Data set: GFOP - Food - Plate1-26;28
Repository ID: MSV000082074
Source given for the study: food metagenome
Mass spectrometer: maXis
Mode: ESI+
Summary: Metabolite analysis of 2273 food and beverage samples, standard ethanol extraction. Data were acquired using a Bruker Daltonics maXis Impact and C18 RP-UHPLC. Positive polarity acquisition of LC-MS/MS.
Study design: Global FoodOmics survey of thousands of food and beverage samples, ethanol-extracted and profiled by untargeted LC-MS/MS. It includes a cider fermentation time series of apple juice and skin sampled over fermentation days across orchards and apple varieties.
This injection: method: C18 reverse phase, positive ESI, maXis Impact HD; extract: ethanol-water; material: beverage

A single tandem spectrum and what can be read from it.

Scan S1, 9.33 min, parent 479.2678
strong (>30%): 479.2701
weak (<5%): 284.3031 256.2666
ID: Ion formula probably C28H41NaO3P+. This ion alone may not settle the call.
